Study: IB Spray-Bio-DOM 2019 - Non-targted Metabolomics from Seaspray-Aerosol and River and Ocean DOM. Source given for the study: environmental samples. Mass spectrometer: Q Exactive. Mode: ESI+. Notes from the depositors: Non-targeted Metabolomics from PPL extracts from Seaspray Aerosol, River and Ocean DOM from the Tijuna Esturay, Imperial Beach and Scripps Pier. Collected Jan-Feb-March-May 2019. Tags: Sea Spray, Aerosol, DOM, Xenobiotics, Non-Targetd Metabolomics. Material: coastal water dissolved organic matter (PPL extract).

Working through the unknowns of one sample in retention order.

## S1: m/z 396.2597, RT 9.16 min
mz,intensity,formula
81.070,3,
83.086,7,C6H11+
87.081,5,C5H11O+
89.060,11,C4H9O2+
95.086,3,
97.065,8,C6H9O+
97.101,18,C7H13+
99.044,5,C5H7O2+
107.086,5,C8H11+
115.076,7,C6H11O2+
117.055,100,C5H9O3+
125.096,25,C8H13O+
129.091,90,C7H13O2+
133.086,5,
135.117,4,
151.097,4,
153.128,5,C10H17O+
157.123,30,C9H17O2+
161.081,6,C7H13O4+
169.123,17,C10H17O2+
195.123,6,C8H19O5+
197.154,7,C12H21O2+
What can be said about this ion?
C18H38NO8+; most likely C18H34O8 as [M+NH4]+. No structure assigned.

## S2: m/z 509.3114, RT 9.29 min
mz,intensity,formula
95.086,86,C7H11+
109.101,77,C8H13+
119.086,58,C9H11+
121.101,60,C9H13+
137.096,58,C9H13O+
145.101,62,C11H13+
171.117,61,C13H15+
173.133,54,C13H17+
187.148,89,C14H19+
309.186,70,
329.248,100,C22H33O2+
339.233,57,
349.217,83,
363.232,68,C25H31O2+
367.228,61,
371.260,56,C24H35O3+
381.244,58,C25H33O3+
399.255,79,C25H35O4+
409.238,100,C26H33O4+
423.255,58,C27H35O4+
427.247,56,C26H35O5+
441.265,87,C27H37O5+
What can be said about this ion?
C28H45O8+; most likely C28H44O8 as [M+H]+. No structure assigned.

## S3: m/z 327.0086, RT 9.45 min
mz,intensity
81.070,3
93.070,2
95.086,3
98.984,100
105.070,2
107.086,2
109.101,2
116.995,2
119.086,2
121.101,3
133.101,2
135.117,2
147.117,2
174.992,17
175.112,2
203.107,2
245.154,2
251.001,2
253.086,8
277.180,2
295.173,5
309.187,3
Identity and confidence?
Ion formula probably C9H19Cl3O4P+.
Candidates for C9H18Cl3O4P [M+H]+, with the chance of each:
  Tris(2-chloropropyl) phosphate, CC(Cl)COP(=O)(OCC(C)Cl)OCC(C)Cl 36%
  Tris(1-chloro-2-propyl)phosphate, CC(CCl)OP(=O)(OC(C)CCl)OC(C)CCl 17%
  bis(1-chloropropan-2-yl) 2-chloropropyl phosphate, CC(Cl)COP(=O)(OC(C)CCl)OC(C)CCl 6%
  1-chloropropan-2-yl bis(2-chloropropyl) phosphate, CC(Cl)COP(=O)(OCC(C)Cl)OC(C)CCl 4%
  Tris(3-chloropropyl) phosphate, O=P(OCCCCl)(OCCCCl)OCCCCl 4%
  something else 33%
